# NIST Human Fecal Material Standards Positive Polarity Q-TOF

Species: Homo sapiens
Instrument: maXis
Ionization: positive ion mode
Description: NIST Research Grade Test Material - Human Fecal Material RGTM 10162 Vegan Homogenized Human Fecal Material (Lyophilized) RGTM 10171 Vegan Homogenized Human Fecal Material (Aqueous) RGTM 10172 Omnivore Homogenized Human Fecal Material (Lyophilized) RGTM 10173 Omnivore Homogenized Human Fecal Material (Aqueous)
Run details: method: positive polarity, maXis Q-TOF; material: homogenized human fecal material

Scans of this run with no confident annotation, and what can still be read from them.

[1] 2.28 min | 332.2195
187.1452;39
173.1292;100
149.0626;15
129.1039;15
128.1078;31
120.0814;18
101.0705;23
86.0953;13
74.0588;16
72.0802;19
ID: C15H30N3O5+; most likely C15H29N3O5 as [M+H]+. No structure assigned.
Structure candidates for C15H29N3O5 [M+H]+, most likely first: Thr-Val-Ile, CCC(C)C(NC(=O)C(NC(=O)C(N)C(C)O)C(C)C)C(=O)O 19% | Thr-Val-Leu, CC(C)CC(NC(=O)C(NC(=O)C(N)C(C)O)C(C)C)C(=O)O 17% | none of these 64%
Peaks: m/z 72.0802 C4H10N+ | m/z 74.0588 C3H8NO+ | m/z 86.0953 C5H12N+ | m/z 101.0705 C4H9N2O+ | m/z 120.0814 C8H10N+ | m/z 128.1078 C7H14NO+ | m/z 129.1039 C6H13N2O+ | m/z 173.1292 C8H17N2O2+ | m/z 187.1452 C9H19N2O2+

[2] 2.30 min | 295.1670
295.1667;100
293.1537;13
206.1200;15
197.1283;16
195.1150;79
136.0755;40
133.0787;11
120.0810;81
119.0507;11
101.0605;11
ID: C15H23N2O4+; most likely C15H22N2O4 as [M+H]+. No structure assigned. This scan alone may not settle the call.
Structure candidates for C15H22N2O4 [M+H]+, most likely first: NCCCCC(NC(Cc1ccccc1)C(=O)O)C(=O)O 8% | 2-(6-aminohexanoylamino)-3-(4-hydroxyphenyl)propanoic acid, NCCCCCC(=O)NC(Cc1ccc(O)cc1)C(=O)O 7% | H-Tyr-Ile-OH, CCC(C)C(NC(=O)C(N)Cc1ccc(O)cc1)C(=O)O 6% | CC(O)C(C)C(N)C(=O)NC(Cc1ccccc1)C(=O)O 5% | H-Leu-Tyr-OH, CC(C)CC(N)C(=O)NC(Cc1ccc(O)cc1)C(=O)O 3% | none of these 71%
Peaks: m/z 101.0605 C5H9O2+ | m/z 119.0507 C8H7O+ | m/z 120.0810 C8H10N+ | m/z 136.0755 C8H10NO+ | m/z 195.1150 C10H15N2O2+ | m/z 197.1283 C10H17N2O2+ loss of C5H6O2 | m/z 206.1200 C12H16NO2+ loss of C3H7NO2 | m/z 295.1667 C15H23N2O4+ (precursor)

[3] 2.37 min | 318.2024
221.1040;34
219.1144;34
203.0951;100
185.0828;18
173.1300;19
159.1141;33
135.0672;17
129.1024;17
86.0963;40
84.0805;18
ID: C14H28N3O5+; most likely C14H27N3O5 as [M+H]+. No structure assigned.
Peaks: m/z 84.0805 C5H10N+ | m/z 86.0963 C5H12N+ | m/z 129.1024 C6H13N2O+ | m/z 135.0672 C5H11O4+ | m/z 159.1141 C7H15N2O2+ | m/z 173.1300 C8H17N2O2+ | m/z 185.0828 C9H13O4+ | m/z 219.1144 C12H15N2O2+ loss of C2H13NO3

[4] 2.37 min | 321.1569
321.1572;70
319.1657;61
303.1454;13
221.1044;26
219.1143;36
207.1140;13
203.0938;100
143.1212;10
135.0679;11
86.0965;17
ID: Ion formula probably C15H21N4O4+.
Peaks: m/z 86.0965 C5H12N+ | m/z 135.0679 C6H7N4+ | m/z 203.0938 C10H11N4O+ | m/z 207.1140 C11H15N2O2+ | m/z 219.1143 C12H15N2O2+ | m/z 221.1044 C10H13N4O2+ | m/z 303.1454 C15H19N4O3+ loss of H2O | m/z 321.1572 C15H21N4O4+ (precursor)

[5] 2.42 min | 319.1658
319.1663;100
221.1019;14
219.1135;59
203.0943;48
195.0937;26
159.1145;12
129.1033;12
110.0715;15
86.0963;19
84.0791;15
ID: Ion formula probably C17H23N2O4+. Another ion of the same compound would help confirm this.
Peaks: m/z 86.0963 C5H12N+ | m/z 129.1033 C6H13N2O+ | m/z 159.1145 C7H15N2O2+ | m/z 219.1135 C12H15N2O2+ | m/z 319.1663 C17H23N2O4+ (precursor)

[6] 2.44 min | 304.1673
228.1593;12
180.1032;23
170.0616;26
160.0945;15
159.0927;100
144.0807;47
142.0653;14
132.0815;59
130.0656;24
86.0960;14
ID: [M+H]+ of C16H21N3O3; a weak lead is tryptophylvaline, CC(C)C(NC(=O)C(N)Cc1c[nH]c2ccccc12)C(=O)O or something close to it. Class: Carboxylic acids and derivatives.
Structure candidates for C16H21N3O3 [M+H]+, most likely first: tryptophylvaline, CC(C)C(NC(=O)C(N)Cc1c[nH]c2ccccc12)C(=O)O 69% | none of these 31%
Peaks: m/z 86.0960 C5H12N+ | m/z 130.0656 C9H8N+ | m/z 132.0815 C9H10N+ | m/z 142.0653 C10H8N+ | m/z 144.0807 C10H10N+ | m/z 159.0927 C10H11N2+ | m/z 170.0616 C11H8NO+ | m/z 180.1032 C10H14NO2+

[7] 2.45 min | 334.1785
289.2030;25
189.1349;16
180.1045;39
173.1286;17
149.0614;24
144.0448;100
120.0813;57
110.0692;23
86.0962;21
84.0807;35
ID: C14H28N3O4S+; most likely C14H27N3O4S as [M+H]+. No structure assigned. This scan alone may not settle the call.
Peaks: m/z 84.0807 C5H10N+ | m/z 86.0962 C5H12N+ | m/z 120.0813 C8H10N+ | m/z 144.0448 C9H6NO+ | m/z 149.0614 C9H9O2+ | m/z 173.1286 C8H17N2O2+ | m/z 180.1045 C7H18NO2S+

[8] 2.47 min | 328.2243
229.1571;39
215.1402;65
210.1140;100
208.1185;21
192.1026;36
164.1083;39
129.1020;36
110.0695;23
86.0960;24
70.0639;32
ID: Ion formula probably C16H30N3O4+. This scan alone may not settle the call.
Structure candidates for C16H29N3O4 [M+H]+, most likely first: Leu-Val-Pro, CC(C)CC(N)C(=O)NC(C(=O)N1CCCC1C(=O)O)C(C)C 11% | Ile-Val-Pro, CCC(C)C(N)C(=O)NC(C(=O)N1CCCC1C(=O)O)C(C)C 8% | Val-Leu-Pro, CC(C)CC(NC(=O)C(N)C(C)C)C(=O)N1CCCC1C(=O)O 6% | Val-Ile-Pro, CCC(C)C(NC(=O)C(N)C(C)C)C(=O)N1CCCC1C(=O)O 6% | none of these 69%
Peaks: m/z 70.0639 C4H8N+ | m/z 86.0960 C5H12N+ | m/z 129.1020 C6H13N2O+ | m/z 164.1083 C10H14NO+ | m/z 210.1140 C11H16NO3+ | m/z 215.1402 C10H19N2O3+ | m/z 229.1571 C11H21N2O3+ loss of C5H9NO

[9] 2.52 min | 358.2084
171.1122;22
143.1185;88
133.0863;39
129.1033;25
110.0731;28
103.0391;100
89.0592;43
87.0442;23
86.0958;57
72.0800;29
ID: Low-mass fragments fit 103.0391 C4H7O3+, 89.0592 C4H9O2+, 87.0442 C4H7O2+, 86.0958 C5H12N+, 72.0800 C4H10N+. No formula scored well. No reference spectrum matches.

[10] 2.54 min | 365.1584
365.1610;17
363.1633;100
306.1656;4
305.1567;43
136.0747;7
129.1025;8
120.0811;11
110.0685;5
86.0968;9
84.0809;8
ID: Low-mass fragments fit 86.0968 C5H12N+, 84.0809 C5H10N+. No formula scored well. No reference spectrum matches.

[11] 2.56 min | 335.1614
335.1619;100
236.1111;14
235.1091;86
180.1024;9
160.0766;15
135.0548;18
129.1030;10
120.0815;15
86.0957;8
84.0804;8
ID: Formula candidates: C17H23N2O5+ (score 0.63, explains 87%). The first would be C17H22N2O5 as [M+H]+. Assuming C17H23N2O5+: assigned ions: 235.1091 C12H15N2O3+, 180.1024 C10H14NO2+, 160.0766 C10H10NO+, 135.0548 C7H7N2O+, 129.1030 C6H13N2O+, 120.0815 C8H10N+, 86.0957 C5H12N+, 84.0804 C5H10N+. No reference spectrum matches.

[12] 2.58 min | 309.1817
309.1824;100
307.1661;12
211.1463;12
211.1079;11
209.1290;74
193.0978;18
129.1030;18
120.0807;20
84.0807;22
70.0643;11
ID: Low-mass fragments fit 84.0807 C5H10N+, 70.0643 C4H8N+. Formula candidates: C16H25N2O4+ (score 0.37, explains 81%). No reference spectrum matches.

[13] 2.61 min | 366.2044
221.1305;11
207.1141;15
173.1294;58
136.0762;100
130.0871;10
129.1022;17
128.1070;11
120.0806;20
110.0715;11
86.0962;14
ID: C18H28N3O5+; most likely C18H27N3O5 as [M+H]+. No structure assigned.
Structure candidates for C18H27N3O5 [M+H]+, most likely first: Ala-Tyr-Leu, CC(C)CC(NC(=O)C(Cc1ccc(O)cc1)NC(=O)C(C)N)C(=O)O 5% | Ala-Tyr-Ile, CCC(C)C(NC(=O)C(Cc1ccc(O)cc1)NC(=O)C(C)N)C(=O)O 4% | Tyr-Ala-Leu, CC(C)CC(NC(=O)C(C)NC(=O)C(N)Cc1ccc(O)cc1)C(=O)O 4% | none of these 87%
Peaks: m/z 86.0962 C5H12N+ | m/z 110.0715 C5H8N3+ | m/z 120.0806 C8H10N+ | m/z 128.1070 C7H14NO+ | m/z 129.1022 C6H13N2O+ | m/z 130.0871 C6H12NO2+ | m/z 136.0762 C8H10NO+ | m/z 173.1294 C8H17N2O2+ | m/z 207.1141 C11H15N2O2+ | m/z 221.1305 C12H17N2O2+

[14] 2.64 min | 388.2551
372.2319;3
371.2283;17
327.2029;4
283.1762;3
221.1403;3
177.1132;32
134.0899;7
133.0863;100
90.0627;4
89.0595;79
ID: Likely Octaethylene glycol, OCCOCCOCCOCCOCCOCCOCCOCCO (C16H34O9, [M+NH4]+). Class: Organooxygen compounds.
Structure candidates for C16H34O9 [M+NH4]+, most likely first: Octaethylene glycol, OCCOCCOCCOCCOCCOCCOCCOCCO 89% | none of these 11%
Peaks: m/z 89.0595 C4H9O2+ | m/z 133.0863 C6H13O3+ | m/z 177.1132 C8H17O4+ | m/z 327.2029 C14H31O8+ loss of C2H7NO | m/z 371.2283 C16H35O9+ loss of NH3

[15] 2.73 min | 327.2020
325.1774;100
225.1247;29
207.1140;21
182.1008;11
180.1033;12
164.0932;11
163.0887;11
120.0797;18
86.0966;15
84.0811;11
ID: Low-mass fragments fit 86.0966 C5H12N+, 84.0811 C5H10N+. No formula scored well. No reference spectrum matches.
